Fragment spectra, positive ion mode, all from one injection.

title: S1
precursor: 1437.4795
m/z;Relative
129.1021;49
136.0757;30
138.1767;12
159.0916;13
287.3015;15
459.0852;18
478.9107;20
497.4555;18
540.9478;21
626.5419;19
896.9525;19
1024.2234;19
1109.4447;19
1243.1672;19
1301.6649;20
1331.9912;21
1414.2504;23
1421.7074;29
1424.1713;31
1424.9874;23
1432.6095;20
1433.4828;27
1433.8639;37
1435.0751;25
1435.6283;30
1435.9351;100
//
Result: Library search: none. No confident formula. By mass alone: 159.0916 C10H11N2+, 136.0757 C8H10NO+, 129.1021 C6H13N2O+. Possible markers: 136.0757 (tyrosine immonium). RT = 17.6 min

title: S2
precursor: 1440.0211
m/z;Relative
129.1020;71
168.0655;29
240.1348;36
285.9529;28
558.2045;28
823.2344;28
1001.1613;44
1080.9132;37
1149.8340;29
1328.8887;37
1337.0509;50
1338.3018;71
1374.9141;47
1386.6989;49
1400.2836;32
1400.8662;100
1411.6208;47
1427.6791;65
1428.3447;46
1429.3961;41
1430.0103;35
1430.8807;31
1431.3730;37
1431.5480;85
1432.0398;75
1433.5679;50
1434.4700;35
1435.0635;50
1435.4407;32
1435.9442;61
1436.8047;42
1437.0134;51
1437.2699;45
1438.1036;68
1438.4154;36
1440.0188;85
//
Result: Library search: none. No confident formula. By mass alone: 168.0655 C8H10NO3+, 129.1020 C6H13N2O+. RT = 17.7 min

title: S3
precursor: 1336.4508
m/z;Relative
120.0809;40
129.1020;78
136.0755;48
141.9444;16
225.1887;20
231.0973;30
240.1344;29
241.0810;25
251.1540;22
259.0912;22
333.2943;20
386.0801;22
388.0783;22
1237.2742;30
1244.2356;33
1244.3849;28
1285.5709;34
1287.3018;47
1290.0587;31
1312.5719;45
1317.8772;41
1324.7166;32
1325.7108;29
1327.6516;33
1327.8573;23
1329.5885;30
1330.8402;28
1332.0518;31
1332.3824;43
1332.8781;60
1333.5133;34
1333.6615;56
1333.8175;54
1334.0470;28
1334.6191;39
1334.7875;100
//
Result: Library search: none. No confident formula. By mass alone: 136.0755 C8H10NO+, 129.1020 C6H13N2O+, 120.0809 C8H10N+. Possible markers: 136.0755 (tyrosine immonium), 120.0809 (phenylalanine immonium). RT = 17.7 min

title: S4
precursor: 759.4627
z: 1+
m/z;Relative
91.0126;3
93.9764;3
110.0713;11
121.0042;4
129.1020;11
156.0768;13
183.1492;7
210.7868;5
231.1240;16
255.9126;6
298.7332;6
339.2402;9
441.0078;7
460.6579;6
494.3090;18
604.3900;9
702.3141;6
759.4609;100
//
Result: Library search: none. No confident formula. By mass alone: 156.0768 C6H10N3O2+, 129.1020 C6H13N2O+, 110.0713 C5H8N3+. Possible markers: 110.0713 (histidine immonium). RT = 17.7 min

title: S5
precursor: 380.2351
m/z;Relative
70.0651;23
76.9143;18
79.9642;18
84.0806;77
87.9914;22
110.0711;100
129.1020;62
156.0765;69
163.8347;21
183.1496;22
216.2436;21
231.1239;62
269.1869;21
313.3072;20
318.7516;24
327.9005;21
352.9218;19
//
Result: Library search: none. No confident formula. By mass alone: 156.0765 C6H10N3O2+, 129.1020 C6H13N2O+, 110.0711 C5H8N3+, 84.0806 C5H10N+, 70.0651 C4H8N+. Possible markers: 110.0711 (histidine immonium), 84.0806 (lysine or pipecolate immonium), 70.0651 (proline immonium). RT = 17.9 min

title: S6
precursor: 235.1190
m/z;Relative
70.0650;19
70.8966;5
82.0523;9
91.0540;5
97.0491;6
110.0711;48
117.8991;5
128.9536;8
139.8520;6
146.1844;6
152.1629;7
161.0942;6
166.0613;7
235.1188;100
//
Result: [M+H]+ of C11H14N4O2, probably Cyclo(his-pro), O=C1C(Cc2cnc[nH]2)N=C(O)C2CCCN12. RT = 17.9 min.
Chance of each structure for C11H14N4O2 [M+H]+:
- Cyclo(his-pro), O=C1C(Cc2cnc[nH]2)N=C(O)C2CCCN12: 0.71
- none of these: 0.29
Peak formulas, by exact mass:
- 70.0650: C4H8N+ pyrrolinium (proline/pyrrolidine immonium)
- 91.0540: C7H7+
- 110.0711: C5H8N3+ histidine immonium
- 161.0942: C9H11N3+•
- 166.0613: C7H8N3O2+
- 235.1188: precursor

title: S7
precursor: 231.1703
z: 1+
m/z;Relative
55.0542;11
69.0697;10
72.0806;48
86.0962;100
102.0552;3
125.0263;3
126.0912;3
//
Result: Tentatively H-Ile-Val-OH, CCC(C)C(N)C(=O)NC(C(=O)O)C(C)C or a related isomer (C11H22N2O3, [M+H]+). RT = 18.0 min.
Chance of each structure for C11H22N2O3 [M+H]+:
- H-Ile-Val-OH, CCC(C)C(N)C(=O)NC(C(=O)O)C(C)C: 0.25
- Leucylvaline, CC(C)CC(N)C(=O)NC(C(=O)O)C(C)C: 0.06
- none of these: 0.69
Peak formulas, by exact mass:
- 55.0542: C4H7+
- 69.0697: C5H9+
- 72.0806: C4H10N+
- 86.0962: C5H12N+

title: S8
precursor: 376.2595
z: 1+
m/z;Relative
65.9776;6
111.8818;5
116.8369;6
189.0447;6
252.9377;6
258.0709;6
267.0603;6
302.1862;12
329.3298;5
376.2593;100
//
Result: Best ion formula, uncertain: C21H34N3O3+. This scan alone may not settle the call. RT = 18.1 min

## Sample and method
Organism: Bifidobacterium longum
Instrument: Orbitrap Fusion Lumos
Study design: Bifidobacterium longum was grown for 8 hours with or without a bile salt hydrolase inhibitor (GR-7) and with cholic acid and deoxycholic acid. The study examines how inhibiting bile salt hydrolase changes the metabolome, with media and blank controls.
Preparation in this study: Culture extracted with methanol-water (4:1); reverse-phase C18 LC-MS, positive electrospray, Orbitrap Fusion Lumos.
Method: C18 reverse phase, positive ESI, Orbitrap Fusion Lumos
Extract: methanol-water (4:1)
Treatment: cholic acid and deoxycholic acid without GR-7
Time: 8 hours
Material: culture
Title: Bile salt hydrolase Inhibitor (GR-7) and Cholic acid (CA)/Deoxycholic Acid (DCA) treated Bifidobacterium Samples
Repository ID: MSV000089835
